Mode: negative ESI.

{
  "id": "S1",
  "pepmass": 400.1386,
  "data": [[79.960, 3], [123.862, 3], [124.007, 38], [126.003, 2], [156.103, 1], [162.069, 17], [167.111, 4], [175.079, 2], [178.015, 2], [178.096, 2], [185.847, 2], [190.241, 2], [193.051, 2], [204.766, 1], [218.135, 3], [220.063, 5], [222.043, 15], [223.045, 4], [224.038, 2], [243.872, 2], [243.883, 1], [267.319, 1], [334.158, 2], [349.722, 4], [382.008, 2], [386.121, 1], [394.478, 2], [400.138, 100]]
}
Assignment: Candidate ion formulas, none certain: C13H26N3O9S-, score 0.12. RT 330 s. Collision energy 15.

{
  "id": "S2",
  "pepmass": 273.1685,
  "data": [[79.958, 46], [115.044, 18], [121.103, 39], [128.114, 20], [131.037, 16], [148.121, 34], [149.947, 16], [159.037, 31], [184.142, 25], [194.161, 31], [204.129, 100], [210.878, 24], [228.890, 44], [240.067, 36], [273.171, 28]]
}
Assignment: Best ion formula, uncertain: C14H25O5-. A better scan would help confirm this. Much of the strong signal is not assigned to this ion. RT 336 s. Collision energy 15.

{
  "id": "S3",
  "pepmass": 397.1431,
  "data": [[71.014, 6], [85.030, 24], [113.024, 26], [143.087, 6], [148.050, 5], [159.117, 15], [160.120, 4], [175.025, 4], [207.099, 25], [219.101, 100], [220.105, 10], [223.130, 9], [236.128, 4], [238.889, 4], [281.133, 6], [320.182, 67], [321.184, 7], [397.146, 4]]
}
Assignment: No confident match or formula. RT 347 s. Collision energy 15.

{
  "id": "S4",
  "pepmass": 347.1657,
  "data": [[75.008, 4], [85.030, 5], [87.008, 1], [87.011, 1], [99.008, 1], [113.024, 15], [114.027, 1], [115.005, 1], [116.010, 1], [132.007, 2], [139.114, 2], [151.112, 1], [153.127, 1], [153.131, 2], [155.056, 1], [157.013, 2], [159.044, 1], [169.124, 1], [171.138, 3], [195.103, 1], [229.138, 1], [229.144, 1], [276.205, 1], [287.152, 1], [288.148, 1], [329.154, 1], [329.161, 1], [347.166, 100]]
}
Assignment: Candidate ion formulas, none certain: C16H28O6P-, score 0.30. RT 347 s. Collision energy 15.

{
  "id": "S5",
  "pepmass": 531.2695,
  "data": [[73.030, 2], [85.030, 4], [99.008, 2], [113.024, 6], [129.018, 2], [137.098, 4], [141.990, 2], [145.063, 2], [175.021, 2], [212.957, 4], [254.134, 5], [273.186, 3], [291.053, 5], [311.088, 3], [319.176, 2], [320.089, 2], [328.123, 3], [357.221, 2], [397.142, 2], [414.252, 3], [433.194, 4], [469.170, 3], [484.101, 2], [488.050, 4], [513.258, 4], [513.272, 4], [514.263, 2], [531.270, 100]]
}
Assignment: Neutral losses: H2O to 513.258. RT 356 s. Collision energy 15.

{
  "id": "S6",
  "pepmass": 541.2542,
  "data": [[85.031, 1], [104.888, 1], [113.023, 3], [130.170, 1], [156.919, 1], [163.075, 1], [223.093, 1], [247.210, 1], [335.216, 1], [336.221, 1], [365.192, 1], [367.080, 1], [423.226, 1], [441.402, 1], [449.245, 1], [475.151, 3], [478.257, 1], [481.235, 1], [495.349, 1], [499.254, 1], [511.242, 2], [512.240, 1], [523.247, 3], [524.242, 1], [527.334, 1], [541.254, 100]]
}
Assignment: Neutral losses: H2O to 523.247, CH2O to 511.242, C2H4O2 to 481.235. RT 367 s. Collision energy 15.

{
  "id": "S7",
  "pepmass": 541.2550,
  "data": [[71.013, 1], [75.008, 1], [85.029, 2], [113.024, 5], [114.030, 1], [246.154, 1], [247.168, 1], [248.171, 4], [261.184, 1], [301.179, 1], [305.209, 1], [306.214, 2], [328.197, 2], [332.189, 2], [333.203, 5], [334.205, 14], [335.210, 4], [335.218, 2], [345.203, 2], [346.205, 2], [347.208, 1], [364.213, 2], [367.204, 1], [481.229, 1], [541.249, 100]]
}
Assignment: Unassigned. RT 384 s. Collision energy 15.

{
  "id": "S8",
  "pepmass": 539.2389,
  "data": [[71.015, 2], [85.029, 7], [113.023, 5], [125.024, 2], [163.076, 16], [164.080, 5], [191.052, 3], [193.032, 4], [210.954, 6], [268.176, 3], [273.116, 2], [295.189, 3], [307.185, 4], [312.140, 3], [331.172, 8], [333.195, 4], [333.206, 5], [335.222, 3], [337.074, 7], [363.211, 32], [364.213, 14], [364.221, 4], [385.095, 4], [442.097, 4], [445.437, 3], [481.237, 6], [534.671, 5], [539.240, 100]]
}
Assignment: Candidate ion formulas, none certain: C29H35N2O8-, score 0.10. RT 390 s. Collision energy 15.

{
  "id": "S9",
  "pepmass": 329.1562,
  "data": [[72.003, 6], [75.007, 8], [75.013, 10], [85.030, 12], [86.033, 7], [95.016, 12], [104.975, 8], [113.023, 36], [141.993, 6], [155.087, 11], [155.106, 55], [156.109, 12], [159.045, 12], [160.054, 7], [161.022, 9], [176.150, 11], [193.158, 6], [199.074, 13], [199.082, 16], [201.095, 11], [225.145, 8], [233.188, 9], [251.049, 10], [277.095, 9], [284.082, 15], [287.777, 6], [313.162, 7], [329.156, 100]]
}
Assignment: Unassigned. RT 394 s. Collision energy 15.

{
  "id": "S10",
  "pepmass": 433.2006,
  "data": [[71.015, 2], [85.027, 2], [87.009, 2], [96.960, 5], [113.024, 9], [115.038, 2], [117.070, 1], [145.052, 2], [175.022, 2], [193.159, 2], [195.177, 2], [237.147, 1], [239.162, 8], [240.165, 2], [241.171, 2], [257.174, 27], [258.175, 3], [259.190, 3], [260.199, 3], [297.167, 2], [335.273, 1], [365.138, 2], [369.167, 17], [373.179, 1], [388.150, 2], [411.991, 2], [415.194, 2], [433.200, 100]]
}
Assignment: Candidate ion formulas, none certain: C19H33N2O7S-, score 0.14. RT 396 s. Collision energy 15.

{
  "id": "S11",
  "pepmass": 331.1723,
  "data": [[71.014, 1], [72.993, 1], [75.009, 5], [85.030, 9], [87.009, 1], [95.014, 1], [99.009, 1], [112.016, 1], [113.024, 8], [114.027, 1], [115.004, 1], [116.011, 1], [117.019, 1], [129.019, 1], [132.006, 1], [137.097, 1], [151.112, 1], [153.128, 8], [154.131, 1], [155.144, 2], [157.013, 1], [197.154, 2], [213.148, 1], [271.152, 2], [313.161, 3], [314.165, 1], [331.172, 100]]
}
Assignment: Neutral losses: H2O to 313.161, C2H4O2 to 271.152. RT 425 s. Collision energy 15.

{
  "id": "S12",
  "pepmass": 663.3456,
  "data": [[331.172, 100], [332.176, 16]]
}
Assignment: Possibly a dimer of the ion at 331.172. Candidate ion formulas, none certain: C39H52O7P-, score 0.43. RT 426 s. Collision energy 15.

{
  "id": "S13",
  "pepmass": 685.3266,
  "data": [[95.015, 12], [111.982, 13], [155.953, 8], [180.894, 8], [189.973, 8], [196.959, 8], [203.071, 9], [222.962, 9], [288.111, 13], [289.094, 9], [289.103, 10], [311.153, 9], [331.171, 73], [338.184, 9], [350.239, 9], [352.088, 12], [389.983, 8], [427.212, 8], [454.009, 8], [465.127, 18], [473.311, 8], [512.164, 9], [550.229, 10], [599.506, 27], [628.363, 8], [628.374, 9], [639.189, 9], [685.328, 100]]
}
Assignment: Unknown. RT 426 s. Collision energy 15.

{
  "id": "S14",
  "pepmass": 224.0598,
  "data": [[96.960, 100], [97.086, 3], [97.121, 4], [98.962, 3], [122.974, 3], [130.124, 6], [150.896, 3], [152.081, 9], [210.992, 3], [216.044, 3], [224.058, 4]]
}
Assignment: Likely multiply charged ion. This ion alone may not settle the call. Estimated probability 0.90. RT 442 s. Collision energy 15.

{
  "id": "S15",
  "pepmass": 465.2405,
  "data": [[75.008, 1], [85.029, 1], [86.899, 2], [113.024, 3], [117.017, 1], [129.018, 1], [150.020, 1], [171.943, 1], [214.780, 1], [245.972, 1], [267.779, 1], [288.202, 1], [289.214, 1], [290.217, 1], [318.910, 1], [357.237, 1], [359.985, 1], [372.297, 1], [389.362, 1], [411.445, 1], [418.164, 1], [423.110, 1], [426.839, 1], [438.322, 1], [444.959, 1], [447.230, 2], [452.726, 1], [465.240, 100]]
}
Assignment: Neutral losses: H2O to 447.230. RT 445 s. Collision energy 15.

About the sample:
Acquired on: Waters SYNAPT G2-S
